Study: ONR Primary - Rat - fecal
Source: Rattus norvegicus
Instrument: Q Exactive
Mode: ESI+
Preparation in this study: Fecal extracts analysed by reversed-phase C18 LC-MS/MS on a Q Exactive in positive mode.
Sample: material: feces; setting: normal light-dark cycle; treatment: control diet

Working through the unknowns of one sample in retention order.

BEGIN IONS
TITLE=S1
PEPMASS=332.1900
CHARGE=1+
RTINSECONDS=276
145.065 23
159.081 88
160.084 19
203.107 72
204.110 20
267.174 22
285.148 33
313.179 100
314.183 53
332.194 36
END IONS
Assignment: Probably not a sample metabolite as such: calcium adduct ion, CaC18H30NO2+. (p = 0.54)

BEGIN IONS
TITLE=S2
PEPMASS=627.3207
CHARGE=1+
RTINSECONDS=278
126.091 23 C7H12NO+
150.092 100 C9H12NO+
166.069 31 C9H12NS+
168.048 25 C8H10NOS+
168.102 18 C9H14NO2+
210.058 34 C10H12NO2S+
233.165 16 C14H21N2O+
275.176 77 C16H23N2O2+
293.186 33 C16H25N2O3+
335.142 23
END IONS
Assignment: Ion formula probably C33H47N4O6S+. (p = 0.81)

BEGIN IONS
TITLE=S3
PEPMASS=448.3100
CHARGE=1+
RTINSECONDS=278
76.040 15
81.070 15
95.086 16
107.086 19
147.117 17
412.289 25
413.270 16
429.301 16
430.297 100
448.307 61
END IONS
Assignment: Neutral losses: 2 H2O to 412.289. Fragments with one fitting formula: 147.117 C11H15+, 107.086 C8H11+, 95.086 C7H11+, 81.070 C6H9+, 76.040 C2H6NO2+.

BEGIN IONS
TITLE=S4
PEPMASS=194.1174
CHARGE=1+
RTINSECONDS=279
58.066 18 C3H8N+
71.952 19
107.049 3 C7H7O+ loss of C4H9NO
111.968 8
112.967 3
112.978 7
129.979 4
130.989 10
135.044 62 C8H7O2+ loss of C3H9N
194.118 100 C11H16NO2+ precursor
END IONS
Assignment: C11H16NO2+; most likely C11H16NO2 as [M]+. No structure assigned. (p = 0.81).
Candidates for C11H16NO2 [M]+, with the chance of each: (4-carboxyphenyl)methyl-trimethylazanium, C[N+](C)(C)Cc1ccc(C(=O)O)cc1: 0.48; (3-carboxyphenyl)methyl-trimethylazanium, C[N+](C)(C)Cc1cccc(C(=O)O)c1: 0.03; something else: 0.49

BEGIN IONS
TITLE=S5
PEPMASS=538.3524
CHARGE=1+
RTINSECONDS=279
93.069 4 C7H9+
135.116 6 C10H15+
356.260 5 C23H34NO2+
489.734 5
520.343 26 C33H46NO4+ loss of H2O
521.345 7
538.355 100 C33H48NO5+ precursor
END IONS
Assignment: Tentatively CC12CCC3C(CCC4(O)CC(O)CCC34C=NC34CC5CC(CC(C5)C3)C4)C1(O)CCC2C1=CC(=O)OC1 (C33H47NO5, [M+H]+). Likely class: Steroids and steroid derivatives. (p = 0.65).
Candidates for C33H47NO5 [M+H]+, with the chance of each: CC12CCC3C(CCC4(O)CC(O)CCC34C=NC34CC5CC(CC(C5)C3)C4)C1(O)CCC2C1=CC(=O)OC1: 0.65; something else: 0.35

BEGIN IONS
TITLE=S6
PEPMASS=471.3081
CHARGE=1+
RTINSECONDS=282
429.265 3
431.277 100 C24H40NaO5+ loss of C3H4
471.309 81 C27H44NaO5+ precursor
END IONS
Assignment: Ion formula probably C27H44NaO5+. (p = 0.61).
Candidates for C27H44O5 [M+Na]+, with the chance of each: C=CCC1C(O)C2C(CC(O)C3(C)C(C(C)CCC(=O)O)CCC23)C2(C)CCC(O)CC12: 0.06; C=CCOC(=O)CCC(C)C1CCC2C3C(O)CC4CC(O)CCC4(C)C3CC(O)C12C: 0.05; something else: 0.89

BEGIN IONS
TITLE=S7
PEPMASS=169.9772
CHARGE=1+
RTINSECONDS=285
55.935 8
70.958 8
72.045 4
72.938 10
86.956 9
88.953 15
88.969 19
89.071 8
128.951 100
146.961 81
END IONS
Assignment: Likely inorganic or metal-containing ion. (p = 0.80)

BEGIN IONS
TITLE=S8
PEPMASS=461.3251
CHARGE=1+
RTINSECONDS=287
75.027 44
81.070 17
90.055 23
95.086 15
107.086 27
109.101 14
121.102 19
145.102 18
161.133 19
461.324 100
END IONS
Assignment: Ion formula probably C28H45O5+. This ion alone may not settle the call.

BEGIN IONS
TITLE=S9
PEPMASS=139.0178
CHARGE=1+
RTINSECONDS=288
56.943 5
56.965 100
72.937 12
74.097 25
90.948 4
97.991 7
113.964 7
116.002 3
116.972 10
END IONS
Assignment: Likely inorganic or metal-containing ion. (p = 0.80)

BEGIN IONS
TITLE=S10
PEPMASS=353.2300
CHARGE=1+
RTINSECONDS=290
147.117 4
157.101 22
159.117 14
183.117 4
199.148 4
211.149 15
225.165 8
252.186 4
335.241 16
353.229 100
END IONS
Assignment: Fragments with one fitting formula: 159.117 C12H15+, 157.101 C12H13+, 147.117 C11H15+.

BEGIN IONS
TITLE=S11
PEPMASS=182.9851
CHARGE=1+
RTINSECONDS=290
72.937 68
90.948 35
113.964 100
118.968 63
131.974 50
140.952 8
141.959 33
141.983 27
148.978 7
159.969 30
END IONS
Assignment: Likely inorganic or metal-containing ion. (p = 0.80)

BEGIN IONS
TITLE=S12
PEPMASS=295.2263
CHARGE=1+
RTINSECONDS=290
67.055 42 C5H7+
71.086 55 C5H11+
90.977 27
93.070 32 C7H9+
97.101 28 C7H13+
99.081 48 C6H11O+
107.086 31 C8H11+
109.101 31 C8H13+
277.216 72 C18H29O2+ loss of H2O
295.227 100 C18H31O3+ precursor
END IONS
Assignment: C18H31O3+; most likely C18H30O3 as [M+H]+. No structure assigned. Likely class: Fatty Acyls. (p = 0.94)

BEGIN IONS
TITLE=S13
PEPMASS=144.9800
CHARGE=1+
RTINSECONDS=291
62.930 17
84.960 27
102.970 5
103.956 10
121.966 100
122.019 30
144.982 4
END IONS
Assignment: Likely inorganic or metal-containing ion. (p = 0.80)

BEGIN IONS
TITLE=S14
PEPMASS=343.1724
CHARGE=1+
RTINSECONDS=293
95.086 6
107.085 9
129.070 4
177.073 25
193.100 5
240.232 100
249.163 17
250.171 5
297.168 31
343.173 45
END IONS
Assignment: Neutral losses: CH2O2 to 297.168. Fragments with one fitting formula: 107.085 C8H11+, 95.086 C7H11+.

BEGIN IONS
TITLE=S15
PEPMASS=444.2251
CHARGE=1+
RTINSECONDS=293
95.086 6 C7H11+
109.101 4 C8H13+
130.066 12 C9H8N+
148.073 32 C7H11NNaO+
149.096 5 C10H13O+
202.084 81 C10H13NNaO2+
315.167 43
327.169 14 C17H24N2NaO3+
427.282 12
444.226 100 C25H31N3NaO3+ precursor
END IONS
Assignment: Ion formula probably C25H31N3NaO3+. A better scan would help confirm this. (p = 0.82)

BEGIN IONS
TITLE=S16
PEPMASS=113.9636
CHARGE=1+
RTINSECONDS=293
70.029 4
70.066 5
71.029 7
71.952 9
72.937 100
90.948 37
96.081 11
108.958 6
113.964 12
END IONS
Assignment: Probably not a sample metabolite as such: iron adduct ion, FeC2H4NO+. (p = 0.97)

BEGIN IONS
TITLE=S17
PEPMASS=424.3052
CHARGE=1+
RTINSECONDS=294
90.977 8
145.101 8 C11H13+
159.118 8 C12H15+
281.130 21
299.139 85
300.145 8
335.237 26 C24H31O+ loss of H11NO4
353.248 62 C24H33O2+ loss of H9NO3
371.258 100 C24H35O3+ loss of 2 H2O + NH3
389.268 74 C24H37O4+ loss of H2O + NH3
END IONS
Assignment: Tentatively 7-Ketodeoxycholic acid, CC(CCC(=O)O)C1CCC2C3C(=O)CC4CC(O)CCC4(C)C3CC(O)C12C or a related isomer (C24H38O5, [M+NH4]+). (p = 0.52).
Candidates for C24H38O5 [M+NH4]+, with the chance of each: 7-Ketodeoxycholic acid, CC(CCC(=O)O)C1CCC2C3C(=O)CC4CC(O)CCC4(C)C3CC(O)C12C: 0.08; CC(CCC(=O)O)C1CCC2C3C(=O)C(O)C4CC(O)CCC4(C)C3CCC12C: 0.04; something else: 0.88

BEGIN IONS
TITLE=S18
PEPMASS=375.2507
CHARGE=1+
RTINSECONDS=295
107.086 13 C8H11+
135.117 14 C10H15+
147.117 18 C11H15+
159.117 14 C12H15+
281.227 23 C21H29+ loss of H7NaO4
299.236 35
317.247 27 C21H33O2+ loss of H3NaO2
335.258 85 C21H35O3+ loss of HNaO
356.265 25
375.251 100 C21H36NaO4+ precursor
END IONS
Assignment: Ion formula probably C21H36NaO4+. A better scan would help confirm this. (p = 0.85)

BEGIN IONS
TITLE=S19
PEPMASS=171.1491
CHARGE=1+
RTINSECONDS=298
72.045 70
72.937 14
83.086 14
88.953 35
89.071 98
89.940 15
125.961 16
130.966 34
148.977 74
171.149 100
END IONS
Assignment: The ion is C9H19N2O+.

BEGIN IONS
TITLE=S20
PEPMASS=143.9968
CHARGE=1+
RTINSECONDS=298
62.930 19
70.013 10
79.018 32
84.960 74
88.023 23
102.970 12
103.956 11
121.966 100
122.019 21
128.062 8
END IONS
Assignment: Likely inorganic or metal-containing ion. A better scan would help confirm this. (p = 0.78)

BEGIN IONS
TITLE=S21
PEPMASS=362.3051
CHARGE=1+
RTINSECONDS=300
58.066 16 C3H8N+
72.910 2
81.964 2
91.054 47 C7H7+
208.150 1
210.930 2
249.078 2
270.243 18 C16H32NO2+ loss of C7H8
273.706 2
362.306 100 C23H40NO2+ precursor
END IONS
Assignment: [M]+ of C23H40NO2; probably C[N+](C)(CCCCCCCCCCCCCC(=O)O)Cc1ccccc1 or a near isomer. (p = 0.76).
Candidates for C23H40NO2 [M]+, with the chance of each: C[N+](C)(CCCCCCCCCCCCCC(=O)O)Cc1ccccc1: 0.76; something else: 0.24

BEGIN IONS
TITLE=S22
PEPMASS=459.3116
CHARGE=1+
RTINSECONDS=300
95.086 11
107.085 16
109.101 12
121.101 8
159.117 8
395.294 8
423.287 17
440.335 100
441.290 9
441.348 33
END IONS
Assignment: The ion is C28H43O5+. A better scan would help confirm this. Much of the strong signal is not assigned to this ion.

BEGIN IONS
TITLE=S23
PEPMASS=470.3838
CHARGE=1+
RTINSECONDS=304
109.101 20 C8H13+
112.035 16
121.102 17 C9H13+
133.101 25 C10H13+
145.102 18 C11H13+
159.117 16 C12H15+
381.315 100 C27H41O+ loss of H11NO4
399.327 61 C27H43O2+ loss of H9NO3
429.260 49
447.224 15
END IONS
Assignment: C27H52NO5+; most likely C27H48O5 as [M+NH4]+. No structure assigned. Likely class: Steroids and steroid derivatives. (p = 0.76).
Candidates for C27H48O5 [M+NH4]+, with the chance of each: 5beta-Bufol, CC(CCCC(C)(O)CO)C1CCC2C3C(O)CC4CC(O)CCC4(C)C3CC(O)C12C: 0.30; 5b-Cholestane-3a,7a,12a,23R,25-pentol, CC(CC(O)CC(C)(C)O)C1CCC2C3C(O)CC4CC(O)CCC4(C)C3CC(O)C12C: 0.21; CC(CCCC(CO)CO)C1CCC2C3C(O)CC4CC(O)CCC4(C)C3C(O)CC12C: 0.05; something else: 0.44

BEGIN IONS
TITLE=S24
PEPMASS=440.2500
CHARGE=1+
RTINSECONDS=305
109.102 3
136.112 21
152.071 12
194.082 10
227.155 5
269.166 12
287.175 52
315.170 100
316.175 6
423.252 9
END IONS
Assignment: Fragments with one fitting formula: 152.071 C8H10NO2+, 136.112 C9H14N+.

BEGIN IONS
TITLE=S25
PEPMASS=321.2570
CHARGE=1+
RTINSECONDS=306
81.070 6 C6H9+
95.086 6 C7H11+
105.070 7 C8H9+
145.101 7 C11H13+
159.117 11 C12H15+
173.133 6 C13H17+
211.148 10 C16H19+
225.164 6 C17H21+ loss of C7H12
265.195 8 C20H25+ loss of C4H8
321.258 100 C24H33+ precursor
END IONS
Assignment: Ion formula probably C24H33+. A better scan would help confirm this. (p = 0.85).
Candidates for C24H36O2 [M+H-2H2O]+, with the chance of each: CC12CCC(O)CC1=CC(O)C1C2CCC2(C)C(C3=CCCC3)CCC12: 0.26; CC#CC(C)(O)C1CCC2C3CC=C4CC(O)CCC4(C)C3CCC21C: 0.05; CC12CCC(C3=CCCC3)CC1=CC(O)C1C2CCC2(C)C(O)CCC12: 0.05; C=CCC1(O)CC2C3CC=C4CC(O)CCC4(C)C3CCC2(C)C1=CC: 0.03; something else: 0.61

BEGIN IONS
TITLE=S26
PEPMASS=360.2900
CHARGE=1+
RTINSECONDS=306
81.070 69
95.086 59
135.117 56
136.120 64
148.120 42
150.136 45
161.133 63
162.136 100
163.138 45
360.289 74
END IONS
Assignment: Fragments with one fitting formula: 161.133 C12H17+, 135.117 C10H15+, 95.086 C7H11+, 81.070 C6H9+.

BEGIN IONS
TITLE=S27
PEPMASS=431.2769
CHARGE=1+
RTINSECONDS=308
95.086 4 C7H11+
107.086 4 C8H11+
109.101 2 C8H13+
121.102 2 C9H13+
147.117 2 C11H15+
159.117 4 C12H15+
395.296 2
413.268 17 C24H38NaO4+ loss of H2O
413.310 4
431.278 100 C24H40NaO5+ precursor
END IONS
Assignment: Tentatively cholic acid, CC(CCC(=O)O)C1CCC2C3C(O)CC4CC(O)CCC4(C)C3CC(O)C12C or a related isomer (C24H40O5, [M+Na]+). Likely class: Steroids and steroid derivatives. (p = 0.56).
Candidates for C24H40O5 [M+Na]+, with the chance of each: cholic acid, CC(CCC(=O)O)C1CCC2C3C(O)CC4CC(O)CCC4(C)C3CC(O)C12C: 0.14; 3alpha,11beta,12beta-Trihydroxy-5beta-cholan-24-oic Acid, CC(CCC(=O)O)C1CCC2C3CCC4CC(O)CCC4(C)C3C(O)C(O)C12C: 0.12; 3beta,5alpha,6beta-Trihydroxycholan-24-oic Acid, CC(CCC(=O)O)C1CCC2C3CC(O)C4(O)CC(O)CCC4(C)C3CCC12C: 0.06; avicholic acid, CC(CCC(=O)O)C1C(O)CC2C3C(O)CC4CC(O)CCC4(C)C3CCC21C: 0.06; CC(CCC(=O)O)C1CCC2C3C(O)CC4(O)CC(O)CCC4(C)C3CCC12C: 0.05; something else: 0.57

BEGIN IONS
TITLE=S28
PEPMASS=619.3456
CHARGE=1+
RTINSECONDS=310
148.073 23 C7H11NNaO+
184.073 3
202.084 85 C10H13NNaO2+
203.088 4
315.168 100
316.171 8
327.168 21
END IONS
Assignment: [M+Na]+ of C33H48N4O6, probably Stercobilinogen, CCC1C(=O)NC(Cc2[nH]c(Cc3[nH]c(CC4NC(=O)C(C)C4CC)c(C)c3CCC(=O)O)c(CCC(=O)O)c2C)C1C. (p = 0.77).
Candidates for C33H48N4O6 [M+Na]+, with the chance of each: Stercobilinogen, CCC1C(=O)NC(Cc2[nH]c(Cc3[nH]c(CC4NC(=O)C(C)C4CC)c(C)c3CCC(=O)O)c(CCC(=O)O)c2C)C1C: 0.77; something else: 0.23

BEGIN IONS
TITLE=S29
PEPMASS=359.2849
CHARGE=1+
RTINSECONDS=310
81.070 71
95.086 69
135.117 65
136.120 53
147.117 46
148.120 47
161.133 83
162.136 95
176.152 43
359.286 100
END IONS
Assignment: Fragments with one fitting formula: 147.117 C11H15+, 135.117 C10H15+, 95.086 C7H11+, 81.070 C6H9+.

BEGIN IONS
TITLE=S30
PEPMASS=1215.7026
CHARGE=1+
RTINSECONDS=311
148.073 18 C7H11NNaO+
202.084 67
315.168 100
316.170 7
327.168 20
619.347 11
END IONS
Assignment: Ion formula probably C66H96N8NaO12+. Likely class: Tetrapyrroles and derivatives. (p = 0.88).
Candidates for C33H48N4O6 [2M+Na]+, with the chance of each: Stercobilinogen, CCC1C(=O)NC(Cc2[nH]c(Cc3[nH]c(CC4NC(=O)C(C)C4CC)c(C)c3CCC(=O)O)c(CCC(=O)O)c2C)C1C: 0.30; something else: 0.70
